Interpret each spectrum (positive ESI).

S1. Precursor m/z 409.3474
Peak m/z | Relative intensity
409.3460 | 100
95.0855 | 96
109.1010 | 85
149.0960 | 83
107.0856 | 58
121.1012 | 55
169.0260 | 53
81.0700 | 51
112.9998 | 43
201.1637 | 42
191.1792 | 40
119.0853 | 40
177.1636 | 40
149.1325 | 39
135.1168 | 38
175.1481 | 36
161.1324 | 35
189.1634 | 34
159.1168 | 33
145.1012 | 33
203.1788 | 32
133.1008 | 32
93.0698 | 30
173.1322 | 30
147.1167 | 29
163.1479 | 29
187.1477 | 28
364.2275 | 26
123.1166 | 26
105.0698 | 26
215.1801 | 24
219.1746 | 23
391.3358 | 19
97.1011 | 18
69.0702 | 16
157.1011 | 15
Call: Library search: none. No formula scored well. Precursor loses H2O to 391.3358. Low-mass fragments fit 163.1479 C12H19+, 161.1324 C12H17+, 159.1168 C12H15+, 157.1011 C12H13+, 149.1325 C11H17+, 147.1167 C11H15+, 145.1012 C11H13+, 135.1168 C10H15+, 133.1008 C10H13+, 123.1166 C9H15+, 121.1012 C9H13+, 119.0853 C9H11+, 109.1010 C8H13+, 107.0856 C8H11+, 105.0698 C8H9+, 97.1011 C7H13+, 95.0855 C7H11+, 93.0698 C7H9+, 81.0700 C6H9+, 69.0702 C5H9+. Retention time: 305 s.

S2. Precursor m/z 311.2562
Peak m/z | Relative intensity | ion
95.0855 | 100 | C7H11+
81.0700 | 99 | C6H9+
109.1012 | 57 | C8H13+
67.0545 | 54 | C5H7+
121.1011 | 30 | C9H13+
125.0960 | 28 | C8H13O+
123.1167 | 27 | C9H15+
279.2314 | 23 | C18H31O2+ (loss of CH4O)
135.1167 | 23 | C10H15+
69.0702 | 22 | C5H9+
93.0699 | 21 | C7H9+
83.0856 | 21 | C6H11+
161.1324 | 20 | C12H17+
107.0854 | 19 | C8H11+
261.2209 | 19 | C18H29O+ (loss of CH6O2)
71.0494 | 18 | C4H7O+
147.1167 | 18 | C11H15+
97.1012 | 18 | C7H13+
133.1010 | 15 | C10H13+
55.0547 | 15 | C4H7+
79.0544 | 15 | C6H7+
119.0855 | 15 | C9H11+
85.0648 | 15 | C5H9O+
55.0183 | 11 | C3H3O+
105.0698 | 11 | C8H9+
137.1322 | 11 | C10H17+
243.2105 | 10 | C18H27+ (loss of CH8O3)
149.1325 | 10 | C11H17+
131.0855 | 10 | C10H11+
151.1118 | 10 | C10H15O+
97.0648 | 9 | C6H9O+
145.1012 | 9 | C11H13+
91.0543 | 9 | C7H7+
96.0888 | 8 | 
165.1274 | 8 | C11H17O+
99.0804 | 8 | C6H11O+
Call: Composition C19H35O3+; not identified further. A better scan would help confirm this. Estimated probability 0.95. Retention time: 310 s.

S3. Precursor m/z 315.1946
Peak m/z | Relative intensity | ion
187.1116 | 100 | C13H15O+
315.1947 | 64 | C20H27O3+ (precursor)
76.0395 | 31 | 
188.1152 | 15 | 
298.2368 | 9 | 
81.0699 | 7 | C6H9+
269.1892 | 7 | C19H25O+ (loss of CH2O2)
227.1427 | 7 | C16H19O+ (loss of C4H8O2)
199.1119 | 6 | C14H15O+
95.0854 | 6 | C7H11+
83.0856 | 6 | C6H11+
109.1012 | 6 | C8H13+
121.1010 | 5 | C9H13+
213.1278 | 5 | C15H17O+
107.0853 | 4 | C8H11+
135.1166 | 4 | C10H15+
149.1322 | 4 | C11H17+
147.0804 | 4 | C10H11O+
171.0806 | 4 | 
145.0643 | 3 | 
149.0593 | 3 | 
69.0702 | 3 | 
123.1167 | 3 | 
93.0698 | 3 | 
205.1947 | 3 | 
67.0545 | 3 | 
131.0855 | 3 | 
268.0967 | 3 | 
Call: [M+H]+ of C20H26O3; probably CC(C)c1ccc2c(c1)C(=O)CC1C(C)(C(=O)O)CCCC21C or a near isomer. Class: Prenol lipids. Estimated probability 0.75. Retention time: 307 s.
Candidates for C20H26O3 [M+H]+, with the chance of each: CC(C)c1ccc2c(c1)C(=O)CC1C(C)(C(=O)O)CCCC21C, p=27%; CC(C)c1ccc2c(c1)C(=O)CC1C(C)(OC=O)CCCC21C, p=9%; CC(C)c1ccc2c(c1)C(=O)CC1C(C)(C)CCCC21C(=O)O, p=4%; CC(C)c1ccc2c(c1)C(=O)CC1(C)C(C(=O)O)CCCC21C, p=3%; other, p=57%

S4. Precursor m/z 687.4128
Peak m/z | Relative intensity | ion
196.1331 | 100 | C11H18NO2+
86.0965 | 76 | C5H12N+
214.1436 | 62 | C11H20NO3+
59.0496 | 44 | C3H7O+
89.0597 | 40 | C4H9O2+
186.1489 | 30 | C10H20NO2+
133.0859 | 27 | C6H13O3+
73.0287 | 22 | C3H5O2+
87.0441 | 17 | C4H7O2+
244.1188 | 15 | C11H18NO5+
197.1359 | 14 | 
177.1123 | 11 | 
116.0703 | 10 | C5H10NO2+
102.0674 | 9 | 
117.0910 | 9 | C6H13O2+
57.0340 | 8 | C3H5O+
80.0544 | 8 | 
168.1386 | 5 | C10H18NO+
221.1383 | 4 | 
215.1463 | 4 | 
73.0651 | 4 | 
344.1686 | 3 | 
142.0860 | 3 | 
357.2016 | 3 | 
115.0751 | 3 | 
155.0990 | 3 | 
93.0693 | 3 | 
130.0866 | 2 | 
316.8705 | 2 | 
558.3058 | 2 | 
501.2909 | 2 | 
406.3303 | 2 | 
557.3194 | 2 | 
198.1121 | 2 | 
124.0799 | 2 | 
136.8426 | 2 | 
Call: C33H59N4O11+; most likely C33H55N3O11 as [M+NH4]+. No structure assigned. A better scan would help confirm this. Estimated probability 0.84. Retention time: 305 s.
Candidates for C33H55N3O11 [M+NH4]+, with the chance of each: CC(C)C1OC(=O)C(C(C)C)N(C)C(=O)C(C(C)C)OC(=O)C(C(C)C(=O)O)N(C)C(=O)C(C(C)C)OC(=O)C(C(C)C)N(C)C1=O (in silico), p=16%; other, p=84%

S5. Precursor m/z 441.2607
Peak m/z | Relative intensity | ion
155.0103 | 100 | C3H8O5P+
98.9841 | 39 | H4O4P+
173.0209 | 15 | C3H10O6P+
229.0468 | 13 | C6H14O7P+
95.0855 | 10 | C7H11+
97.1012 | 8 | C7H13+
109.1011 | 7 | C8H13+
69.0702 | 7 | C5H9+
83.0856 | 7 | C6H11+
151.0752 | 7 | C9H11O2+
121.1010 | 6 | C9H13+
81.0700 | 6 | C6H9+
57.0339 | 5 | C3H5O+
57.0703 | 5 | C4H9+
85.0285 | 5 | C4H5O2+
107.0853 | 5 | C8H11+
119.0855 | 4 | C9H11+
133.1011 | 4 | C10H13+
71.0859 | 4 | C5H11+
93.0698 | 4 | C7H9+
161.1324 | 4 | 
147.1167 | 4 | 
159.1168 | 4 | 
201.1636 | 4 | 
189.1639 | 4 | 
135.1167 | 3 | 
145.1009 | 3 | 
111.1168 | 3 | 
187.1479 | 3 | 
156.0136 | 3 | 
175.1482 | 3 | 
177.1637 | 3 | 
123.1167 | 3 | 
173.1324 | 3 | 
105.0697 | 3 | 
149.1325 | 3 | 
Call: A weak lead: LPG O-14:1, C20H41O8P, [M+H]+. Estimated probability 0.61. Retention time: 306 s.

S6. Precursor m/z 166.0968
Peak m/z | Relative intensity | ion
124.0869 | 100 | C6H10N3+ (loss of C2H2O)
84.9598 | 36 | 
166.0974 | 33 | C8H12N3O+ (precursor)
125.0708 | 9 | C6H9N2O+ (loss of C2H3N)
102.9702 | 7 | 
83.0605 | 7 | C4H7N2+ (loss of C4H5NO)
125.0820 | 7 | 
125.0903 | 6 | 
148.0868 | 5 | C8H10N3+ (loss of H2O)
84.0445 | 4 | 
120.0807 | 3 | 
107.0603 | 3 | 
120.9808 | 3 | 
59.0608 | 2 | 
85.0397 | 2 | 
Call: C8H12N3O+; most likely C8H11N3O as [M+H]+. No structure assigned. Estimated probability 0.87. Retention time: 310 s.
Candidates for C8H11N3O [M+H]+, with the chance of each: N-(2,4-diaminophenyl)acetamide, CC(=O)Nc1ccc(N)cc1N, p=8%; CC(=O)Nc1cnc(C)nc1C (in silico), p=5%; N-(2,5-dimethylpyrimidin-4-yl)acetamide, CC(=O)Nc1nc(C)ncc1C (in silico), p=3%; other, p=84%

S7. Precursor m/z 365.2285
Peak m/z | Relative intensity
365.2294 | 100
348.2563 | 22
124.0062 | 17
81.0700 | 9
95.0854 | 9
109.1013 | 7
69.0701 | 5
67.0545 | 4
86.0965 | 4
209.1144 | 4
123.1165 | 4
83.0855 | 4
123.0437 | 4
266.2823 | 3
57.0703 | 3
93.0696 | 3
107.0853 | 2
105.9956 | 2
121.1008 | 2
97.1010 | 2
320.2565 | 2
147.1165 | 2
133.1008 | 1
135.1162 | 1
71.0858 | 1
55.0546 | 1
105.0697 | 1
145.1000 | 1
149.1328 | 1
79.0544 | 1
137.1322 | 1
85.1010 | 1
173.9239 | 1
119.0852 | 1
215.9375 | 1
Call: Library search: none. No formula scored well. Low-mass fragments fit 147.1165 C11H15+, 133.1008 C10H13+, 123.1165 C9H15+, 121.1008 C9H13+, 109.1013 C8H13+, 107.0853 C8H11+, 105.0697 C8H9+, 97.1010 C7H13+, 95.0854 C7H11+, 93.0696 C7H9+, 86.0965 C5H12N+, 83.0855 C6H11+, 81.0700 C6H9+, 71.0858 C5H11+, 69.0701 C5H9+, 67.0545 C5H7+, 57.0703 C4H9+, 55.0546 C4H7+. Often a marker: 86.0965 (leucine or isoleucine immonium); isomers are possible. Retention time: 306 s.

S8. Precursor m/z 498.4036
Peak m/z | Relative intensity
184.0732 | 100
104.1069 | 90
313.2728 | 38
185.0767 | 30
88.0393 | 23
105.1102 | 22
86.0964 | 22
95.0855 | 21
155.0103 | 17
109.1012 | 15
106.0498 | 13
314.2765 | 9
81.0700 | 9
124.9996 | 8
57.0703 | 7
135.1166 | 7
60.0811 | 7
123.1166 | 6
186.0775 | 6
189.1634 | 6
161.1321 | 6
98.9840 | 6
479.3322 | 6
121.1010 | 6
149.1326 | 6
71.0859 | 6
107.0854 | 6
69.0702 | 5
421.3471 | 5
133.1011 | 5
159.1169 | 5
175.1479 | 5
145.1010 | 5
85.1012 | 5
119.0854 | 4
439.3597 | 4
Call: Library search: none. No formula scored well. Low-mass fragments fit 161.1321 C12H17+, 149.1326 C11H17+, 135.1166 C10H15+, 133.1011 C10H13+, 123.1166 C9H15+, 121.1010 C9H13+, 109.1012 C8H13+, 107.0854 C8H11+, 106.0498 C3H8NO3+, 104.1069 C5H14NO+, 95.0855 C7H11+, 88.0393 C3H6NO2+, 86.0964 C5H12N+, 81.0700 C6H9+, 71.0859 C5H11+, 69.0702 C5H9+, 60.0811 C3H10N+, 57.0703 C4H9+. Often a marker: 104.1069 (choline); isomers are possible. Retention time: 309 s.

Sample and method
Organism: Mus musculus
Acquired on: Q Exactive
Study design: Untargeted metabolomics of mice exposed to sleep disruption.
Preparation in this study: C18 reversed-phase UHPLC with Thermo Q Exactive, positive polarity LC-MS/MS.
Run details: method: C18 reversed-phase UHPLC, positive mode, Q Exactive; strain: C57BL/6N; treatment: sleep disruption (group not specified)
Study: ONR MouseStudy
Keywords: Sleep disruption
Accession: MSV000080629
